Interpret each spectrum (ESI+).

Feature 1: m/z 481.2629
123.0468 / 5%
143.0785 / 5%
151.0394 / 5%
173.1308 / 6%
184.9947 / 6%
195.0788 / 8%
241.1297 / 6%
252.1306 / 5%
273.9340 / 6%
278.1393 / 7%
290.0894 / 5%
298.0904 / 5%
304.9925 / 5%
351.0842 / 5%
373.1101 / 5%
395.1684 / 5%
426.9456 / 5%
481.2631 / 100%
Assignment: Tentative composition C20H42NaO11+. This ion alone may not settle the call. RT 2.2 min.

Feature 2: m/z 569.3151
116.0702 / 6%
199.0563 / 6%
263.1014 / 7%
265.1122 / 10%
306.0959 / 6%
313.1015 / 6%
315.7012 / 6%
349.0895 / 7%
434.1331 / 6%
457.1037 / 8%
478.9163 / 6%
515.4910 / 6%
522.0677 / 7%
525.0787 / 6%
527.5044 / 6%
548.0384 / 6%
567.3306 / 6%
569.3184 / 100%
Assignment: Tentative composition C24H50NaO13+. This ion alone may not settle the call. RT 2.4 min.

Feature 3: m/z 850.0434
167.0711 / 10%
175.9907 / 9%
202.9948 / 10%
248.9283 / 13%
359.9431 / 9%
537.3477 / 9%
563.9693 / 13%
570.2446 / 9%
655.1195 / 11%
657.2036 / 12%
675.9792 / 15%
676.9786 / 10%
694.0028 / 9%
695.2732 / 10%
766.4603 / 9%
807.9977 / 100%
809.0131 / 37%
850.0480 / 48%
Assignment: Losses from the precursor: C3H6 to 807.9977. RT 3.2 min.

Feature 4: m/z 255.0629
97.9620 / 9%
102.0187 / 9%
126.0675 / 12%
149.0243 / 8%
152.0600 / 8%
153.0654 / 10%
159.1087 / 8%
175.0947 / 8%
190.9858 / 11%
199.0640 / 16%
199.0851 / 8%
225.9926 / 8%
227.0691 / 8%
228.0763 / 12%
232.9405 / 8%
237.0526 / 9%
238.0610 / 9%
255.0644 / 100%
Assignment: Losses from the precursor: H2O to 237.0526, CO to 227.0691. Small ions: 102.0187 C3H4NO3+. RT 3.3 min.

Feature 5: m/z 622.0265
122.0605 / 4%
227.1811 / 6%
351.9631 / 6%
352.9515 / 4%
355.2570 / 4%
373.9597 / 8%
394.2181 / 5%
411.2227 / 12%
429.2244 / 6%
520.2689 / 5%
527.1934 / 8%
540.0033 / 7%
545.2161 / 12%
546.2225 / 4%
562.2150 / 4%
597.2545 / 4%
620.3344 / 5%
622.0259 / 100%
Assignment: Unknown. RT 4.4 min.

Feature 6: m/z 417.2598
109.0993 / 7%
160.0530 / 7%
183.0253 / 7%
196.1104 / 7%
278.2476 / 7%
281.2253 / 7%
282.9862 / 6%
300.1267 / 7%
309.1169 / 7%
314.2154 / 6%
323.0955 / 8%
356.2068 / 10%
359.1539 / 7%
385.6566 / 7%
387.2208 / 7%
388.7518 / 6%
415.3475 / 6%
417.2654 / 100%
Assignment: Tentative composition C23H38NaO5+. This scan alone may not settle the call. RT 4.8 min.

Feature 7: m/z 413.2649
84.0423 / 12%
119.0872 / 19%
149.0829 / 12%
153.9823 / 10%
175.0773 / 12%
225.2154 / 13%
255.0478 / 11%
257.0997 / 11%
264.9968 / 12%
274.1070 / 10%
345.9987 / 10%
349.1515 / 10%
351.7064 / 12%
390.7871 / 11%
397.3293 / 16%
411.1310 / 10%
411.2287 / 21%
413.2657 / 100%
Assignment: Tentative composition C24H38NaO4+. This scan alone may not settle the call. Much of the strong signal is not assigned to this ion. RT 6.0 min.

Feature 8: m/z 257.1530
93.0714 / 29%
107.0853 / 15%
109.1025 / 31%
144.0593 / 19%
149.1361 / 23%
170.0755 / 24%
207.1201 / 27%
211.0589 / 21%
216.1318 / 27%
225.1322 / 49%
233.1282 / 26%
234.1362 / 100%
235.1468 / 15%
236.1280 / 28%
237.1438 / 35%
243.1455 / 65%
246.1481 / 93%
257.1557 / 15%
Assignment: Small ions: 109.1025 C8H13+, 107.0853 C8H11+. RT 6.5 min.

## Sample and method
Organism: Mus musculus
Mass spectrometer: maXis
Material: feces
Project: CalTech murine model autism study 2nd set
